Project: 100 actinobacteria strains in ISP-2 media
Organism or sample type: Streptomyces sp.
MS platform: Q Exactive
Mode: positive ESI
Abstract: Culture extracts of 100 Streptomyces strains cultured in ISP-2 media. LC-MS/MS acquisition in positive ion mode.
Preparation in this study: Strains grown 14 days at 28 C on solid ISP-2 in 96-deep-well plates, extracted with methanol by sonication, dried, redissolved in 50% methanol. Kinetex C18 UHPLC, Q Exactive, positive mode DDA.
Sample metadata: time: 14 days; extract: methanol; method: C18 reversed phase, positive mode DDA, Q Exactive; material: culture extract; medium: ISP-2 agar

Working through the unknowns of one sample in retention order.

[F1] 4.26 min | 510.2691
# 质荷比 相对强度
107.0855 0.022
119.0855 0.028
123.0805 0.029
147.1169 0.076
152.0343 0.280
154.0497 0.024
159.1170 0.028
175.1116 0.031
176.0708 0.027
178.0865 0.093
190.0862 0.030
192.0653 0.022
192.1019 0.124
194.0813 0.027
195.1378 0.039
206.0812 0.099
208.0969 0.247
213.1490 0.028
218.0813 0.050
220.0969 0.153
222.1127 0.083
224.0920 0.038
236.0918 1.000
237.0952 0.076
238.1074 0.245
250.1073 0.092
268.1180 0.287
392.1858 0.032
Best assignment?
Ion formula probably C26H40NO9+. Confidence 0.57.
Assigned peaks: 147.1169 C11H15+; 152.0343 C7H6NO3+; 178.0865 C10H12NO2+; 192.1019 C11H14NO2+; 206.0812 C11H12NO3+; 208.0969 C11H14NO3+; 218.0813 C12H12NO3+; 220.0969 C12H14NO3+; 222.1127 C12H16NO3+; 236.0918 C12H14NO4+; 238.1074 C12H16NO4+; 250.1073 C13H16NO4+; 268.1180 C13H18NO5+

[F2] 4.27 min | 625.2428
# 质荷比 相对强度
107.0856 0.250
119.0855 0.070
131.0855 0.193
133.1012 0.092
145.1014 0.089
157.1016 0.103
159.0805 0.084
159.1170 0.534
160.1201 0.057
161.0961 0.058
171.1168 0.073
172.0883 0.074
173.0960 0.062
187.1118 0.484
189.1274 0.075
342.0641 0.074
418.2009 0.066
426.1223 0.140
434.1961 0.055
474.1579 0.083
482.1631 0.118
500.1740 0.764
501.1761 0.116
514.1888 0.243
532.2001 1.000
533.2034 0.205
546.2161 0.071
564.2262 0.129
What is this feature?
[M+H]+ of C29H40N2O11S; a weak lead is COC1C=CC=C(C)C(=O)NC2=CC(=O)C(OS(C)(=O)=O)=C(CC(C)CC(OC)C(O)C(C)C=C(C)C1OC(N)=O)C2=O or something close to it. Confidence 0.50.
Assigned peaks: 107.0856 C8H11+; 119.0855 C9H11+; 131.0855 C10H11+; 133.1012 C10H13+; 145.1014 C11H13+; 157.1016 C12H13+; 159.0805 C11H11O+; 159.1170 C12H15+; 161.0961 C11H13O+; 171.1168 C13H15+; 173.0960 C12H13O+; 187.1118 C13H15O+; 189.1274 C13H17O+; 342.0641 C14H16NO7S+; 418.2009 C26H28NO4+; 426.1223 C19H24NO8S+; 434.1961 C26H28NO5+; 474.1579 C24H28NO7S+; 500.1740 C26H30NO7S+; 514.1888 C27H32NO7S+; 532.2001 C27H34NO8S+; 546.2161 C28H36NO8S+; 564.2262 C28H38NO9S+

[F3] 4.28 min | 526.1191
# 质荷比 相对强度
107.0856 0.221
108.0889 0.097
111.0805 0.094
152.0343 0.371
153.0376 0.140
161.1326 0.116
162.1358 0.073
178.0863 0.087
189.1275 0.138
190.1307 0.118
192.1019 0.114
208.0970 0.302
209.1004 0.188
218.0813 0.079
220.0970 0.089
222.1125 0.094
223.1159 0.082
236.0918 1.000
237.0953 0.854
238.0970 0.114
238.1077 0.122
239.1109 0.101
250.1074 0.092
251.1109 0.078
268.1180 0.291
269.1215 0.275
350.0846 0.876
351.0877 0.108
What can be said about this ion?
Ion formula probably C26H24NO9S+. Confidence 0.56.
Assigned peaks: 107.0856 C8H11+; 111.0805 C7H11O+; 152.0343 C7H6NO3+; 161.1326 C12H17+; 178.0863 C10H12NO2+; 189.1275 C13H17O+; 192.1019 C11H14NO2+; 208.0970 C11H14NO3+; 209.1004 C12H17OS+; 218.0813 C12H12NO3+; 220.0970 C12H14NO3+; 222.1125 C12H16NO3+; 236.0918 C12H14NO4+; 237.0953 C13H17O2S+; 238.1077 C12H16NO4+; 250.1074 C13H16NO4+; 350.0846 C20H16NO3S+

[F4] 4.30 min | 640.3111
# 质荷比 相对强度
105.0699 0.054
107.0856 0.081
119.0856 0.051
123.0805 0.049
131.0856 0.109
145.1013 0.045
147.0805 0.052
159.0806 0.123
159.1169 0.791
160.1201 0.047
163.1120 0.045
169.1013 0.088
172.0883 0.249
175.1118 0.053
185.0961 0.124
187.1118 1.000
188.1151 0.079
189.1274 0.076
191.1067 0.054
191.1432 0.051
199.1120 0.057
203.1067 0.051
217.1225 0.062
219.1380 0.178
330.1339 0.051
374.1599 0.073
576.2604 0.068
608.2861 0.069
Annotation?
Fragments with one fitting formula: 169.1013 C13H13+, 159.1169 C12H15+, 131.0856 C10H11+, 119.0856 C9H11+, 107.0856 C8H11+, 105.0699 C8H9+. Tentative formulas, best first: C35H46NO10+ (score 0.33, explains 96%). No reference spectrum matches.

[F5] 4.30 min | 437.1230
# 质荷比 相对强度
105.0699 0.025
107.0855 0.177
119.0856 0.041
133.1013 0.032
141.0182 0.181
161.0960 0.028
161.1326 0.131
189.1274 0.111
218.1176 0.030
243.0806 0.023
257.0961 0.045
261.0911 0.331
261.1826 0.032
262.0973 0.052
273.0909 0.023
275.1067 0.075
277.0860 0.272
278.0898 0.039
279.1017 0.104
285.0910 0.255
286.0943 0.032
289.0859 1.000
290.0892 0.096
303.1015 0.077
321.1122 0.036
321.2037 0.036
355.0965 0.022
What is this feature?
Ion C24H21O8+, likely [M+H]+ of C24H20O8; structure open. Confidence 0.80.
Ranked candidates for C24H20O8 [M+H]+: Terfestatin C, O=C(O)C1=CC(O)C(O)C(Oc2c(-c3ccccc3)cc(O)c(-c3ccccc3)c2O)O1 8%; O=C(O)C1=CC(O)C(O)C(Oc2cc(-c3ccccc3)c(O)c(O)c2-c2ccccc2)O1 (in silico) 6%; not listed 86%
Assigned peaks: 107.0855 C8H11+; 119.0856 C9H11+; 141.0182 C6H5O4+; 257.0961 C19H13O+; 261.0911 C18H13O2+; 275.1067 C19H15O2+; 277.0860 C18H13O3+; 279.1017 C18H15O3+; 285.0910 C20H13O2+; 289.0859 C19H13O3+; 303.1015 C20H15O3+

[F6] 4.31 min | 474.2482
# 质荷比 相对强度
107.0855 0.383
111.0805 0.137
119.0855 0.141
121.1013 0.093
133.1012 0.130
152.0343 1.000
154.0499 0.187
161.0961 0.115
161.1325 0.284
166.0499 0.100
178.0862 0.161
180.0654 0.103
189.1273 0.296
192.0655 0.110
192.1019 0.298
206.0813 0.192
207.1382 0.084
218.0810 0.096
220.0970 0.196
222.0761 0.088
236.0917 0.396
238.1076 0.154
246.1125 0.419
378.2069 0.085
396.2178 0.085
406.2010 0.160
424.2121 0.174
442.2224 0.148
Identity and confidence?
Ion formula probably C26H36NO7+. Confidence 0.78.
Assigned peaks: 107.0855 C8H11+; 111.0805 C7H11O+; 119.0855 C9H11+; 121.1013 C9H13+; 133.1012 C10H13+; 152.0343 C7H6NO3+; 154.0499 C7H8NO3+; 161.0961 C11H13O+; 161.1325 C12H17+; 166.0499 C8H8NO3+; 178.0862 C10H12NO2+; 180.0654 C9H10NO3+; 189.1273 C13H17O+; 192.0655 C10H10NO3+; 192.1019 C11H14NO2+; 206.0813 C11H12NO3+; 207.1382 C13H19O2+; 218.0810 C12H12NO3+; 220.0970 C12H14NO3+; 222.0761 C11H12NO4+; 236.0917 C12H14NO4+; 238.1076 C12H16NO4+; 246.1125 C14H16NO3+; 378.2069 C24H28NO3+; 396.2178 C24H30NO4+; 406.2010 C25H28NO4+; 424.2121 C25H30NO5+; 442.2224 C25H32NO6+

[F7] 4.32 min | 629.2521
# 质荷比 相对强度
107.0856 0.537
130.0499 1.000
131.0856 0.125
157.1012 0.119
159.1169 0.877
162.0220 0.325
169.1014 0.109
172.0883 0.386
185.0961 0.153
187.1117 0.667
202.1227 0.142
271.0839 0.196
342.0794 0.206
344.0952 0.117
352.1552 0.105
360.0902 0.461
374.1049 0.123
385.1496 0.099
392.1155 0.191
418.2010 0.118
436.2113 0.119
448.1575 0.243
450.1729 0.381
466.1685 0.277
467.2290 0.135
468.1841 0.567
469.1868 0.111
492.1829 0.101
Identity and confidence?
Fragments with one fitting formula: 169.1014 C13H13+, 159.1169 C12H15+, 157.1012 C12H13+, 131.0856 C10H11+, 130.0499 C5H8NO3+, 107.0856 C8H11+. No formula scored well. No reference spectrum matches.

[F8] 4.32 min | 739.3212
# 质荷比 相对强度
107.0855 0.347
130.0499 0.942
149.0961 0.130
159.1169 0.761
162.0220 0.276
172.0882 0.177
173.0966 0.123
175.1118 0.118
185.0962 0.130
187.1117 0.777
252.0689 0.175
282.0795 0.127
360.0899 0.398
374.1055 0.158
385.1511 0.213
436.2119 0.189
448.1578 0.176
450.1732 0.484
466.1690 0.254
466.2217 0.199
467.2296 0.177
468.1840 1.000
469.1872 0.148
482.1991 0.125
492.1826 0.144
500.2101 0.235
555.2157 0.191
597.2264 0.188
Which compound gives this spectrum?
Fragments with one fitting formula: 159.1169 C12H15+, 149.0961 C10H13O+, 130.0499 C5H8NO3+, 107.0855 C8H11+. No formula scored well. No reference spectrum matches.

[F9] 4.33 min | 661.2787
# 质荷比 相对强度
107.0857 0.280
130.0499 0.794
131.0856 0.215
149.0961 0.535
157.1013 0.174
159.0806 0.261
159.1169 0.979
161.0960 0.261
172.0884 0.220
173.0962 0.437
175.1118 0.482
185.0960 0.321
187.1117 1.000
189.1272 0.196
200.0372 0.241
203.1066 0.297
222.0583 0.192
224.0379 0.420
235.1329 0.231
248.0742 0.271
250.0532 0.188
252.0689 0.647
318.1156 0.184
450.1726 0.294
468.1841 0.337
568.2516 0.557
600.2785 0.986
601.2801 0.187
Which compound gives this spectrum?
Fragments with one fitting formula: 159.1169 C12H15+, 157.1013 C12H13+, 149.0961 C10H13O+, 131.0856 C10H11+, 130.0499 C5H8NO3+, 107.0857 C8H11+. Tentative formulas, best first: C33H45N2O10S+ (score 0.11, explains 100%). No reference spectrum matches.

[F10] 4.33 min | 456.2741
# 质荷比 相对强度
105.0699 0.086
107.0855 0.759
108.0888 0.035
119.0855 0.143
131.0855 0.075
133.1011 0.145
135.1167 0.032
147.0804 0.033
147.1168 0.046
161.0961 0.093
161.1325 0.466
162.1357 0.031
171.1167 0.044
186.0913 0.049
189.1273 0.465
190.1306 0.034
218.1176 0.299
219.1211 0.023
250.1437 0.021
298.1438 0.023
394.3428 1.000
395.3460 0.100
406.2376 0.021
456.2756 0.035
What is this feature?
Composition C27H38NO5+; not identified further. Confidence 1.00.
Assigned peaks: 105.0699 C8H9+; 107.0855 C8H11+; 119.0855 C9H11+; 131.0855 C10H11+; 133.1011 C10H13+; 147.1168 C11H15+; 161.0961 C11H13O+; 161.1325 C12H17+; 171.1167 C13H15+; 186.0913 C12H12NO+; 189.1273 C13H17O+; 218.1176 C13H16NO2+; 456.2756 C27H38NO5+ (precursor)

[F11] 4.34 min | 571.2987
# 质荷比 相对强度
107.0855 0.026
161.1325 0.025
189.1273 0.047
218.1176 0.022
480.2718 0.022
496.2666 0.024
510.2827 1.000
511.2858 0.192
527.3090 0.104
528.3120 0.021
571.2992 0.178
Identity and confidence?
[M+Na]+ of C29H44N2O8; a weak lead is COC1CCC=C(C)C(=O)Nc2cc(O)c(C)c(c2)C(O)C(C)CC(OC)C(O)C(C)C=C(C)C1OC(N)=O or something close to it. Confidence 0.51.
Assigned peaks: 189.1273 C13H17O+; 510.2827 C28H41NNaO6+; 527.3090 C28H44N2NaO6+; 571.2992 C29H44N2NaO8+ (precursor)

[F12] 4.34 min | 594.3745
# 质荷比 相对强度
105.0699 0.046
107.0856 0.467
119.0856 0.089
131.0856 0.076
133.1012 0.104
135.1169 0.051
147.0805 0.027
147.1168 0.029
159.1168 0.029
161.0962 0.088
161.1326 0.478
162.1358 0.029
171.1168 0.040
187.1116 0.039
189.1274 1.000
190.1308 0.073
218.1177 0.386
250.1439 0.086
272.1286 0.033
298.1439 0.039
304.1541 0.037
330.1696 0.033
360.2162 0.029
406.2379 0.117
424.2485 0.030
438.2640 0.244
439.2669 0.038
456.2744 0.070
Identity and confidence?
Fragments with one fitting formula: 161.1326 C12H17+, 135.1169 C10H15+, 133.1012 C10H13+, 131.0856 C10H11+, 119.0856 C9H11+, 107.0856 C8H11+. No formula scored well. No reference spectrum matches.

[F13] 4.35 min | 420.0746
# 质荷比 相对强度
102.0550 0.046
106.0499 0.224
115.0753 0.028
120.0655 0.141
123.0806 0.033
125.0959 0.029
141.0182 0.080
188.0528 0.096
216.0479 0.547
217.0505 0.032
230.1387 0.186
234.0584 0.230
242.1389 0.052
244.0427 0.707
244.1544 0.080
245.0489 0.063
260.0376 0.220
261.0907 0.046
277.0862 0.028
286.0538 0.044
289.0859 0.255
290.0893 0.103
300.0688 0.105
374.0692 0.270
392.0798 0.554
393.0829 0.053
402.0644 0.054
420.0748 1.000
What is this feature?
Neutral losses: CO to 392.0798, CH2O2 to 374.0692, C6H8O6 to 244.0427. Fragments with one fitting formula: 120.0655 C4H10NO3+, 106.0499 C3H8NO3+, 102.0550 C4H8NO2+. No formula scored well. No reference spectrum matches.

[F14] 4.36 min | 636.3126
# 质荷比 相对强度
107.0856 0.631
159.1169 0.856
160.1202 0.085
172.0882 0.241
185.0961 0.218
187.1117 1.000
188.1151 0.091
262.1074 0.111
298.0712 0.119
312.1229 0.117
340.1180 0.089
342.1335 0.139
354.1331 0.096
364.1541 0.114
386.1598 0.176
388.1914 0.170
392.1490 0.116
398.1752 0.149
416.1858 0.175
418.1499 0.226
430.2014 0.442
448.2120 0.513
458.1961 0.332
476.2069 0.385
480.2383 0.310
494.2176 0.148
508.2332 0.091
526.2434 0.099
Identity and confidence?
Ion formula probably C31H46N3O11+. Confidence 0.57.
Assigned peaks: 107.0856 C8H11+; 159.1169 C12H15+; 172.0882 C12H12O+•; 185.0961 C13H13O+; 187.1117 C13H15O+; 262.1074 C14H16NO4+; 298.0712 C16H12NO5+; 312.1229 C18H18NO4+; 340.1180 C19H18NO5+; 342.1335 C19H20NO5+; 354.1331 C20H20NO5+; 386.1598 C21H24NO6+; 388.1914 C13H30N3O10+; 398.1752 C14H28N3O10+; 416.1858 C14H30N3O11+; 418.1499 C21H24NO8+; 430.2014 C15H32N3O11+; 458.1961 C28H28NO5+; 476.2069 C28H30NO6+; 480.2383 C28H34NO6+; 494.2176 C28H32NO7+; 508.2332 C29H34NO7+; 526.2434 C29H36NO8+

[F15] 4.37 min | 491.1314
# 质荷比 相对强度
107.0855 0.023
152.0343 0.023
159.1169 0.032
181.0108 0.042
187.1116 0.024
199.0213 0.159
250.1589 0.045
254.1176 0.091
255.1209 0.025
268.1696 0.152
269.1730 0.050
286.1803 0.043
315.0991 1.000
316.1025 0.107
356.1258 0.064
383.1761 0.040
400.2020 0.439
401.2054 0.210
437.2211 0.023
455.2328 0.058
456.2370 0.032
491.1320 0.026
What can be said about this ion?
Likely Echoside B, COc1c(-c2ccccc2)cc(OC2OC(C(=O)O)C(O)C(O)C2O)c(-c2ccccc2)c1O or a close isomer (C25H24O9, [M+Na]+). Confidence 0.71.
Assigned peaks: 181.0108 C6H6NaO5+; 199.0213 C6H8NaO6+; 315.0991 C19H16NaO3+; 491.1320 C25H24NaO9+ (precursor)
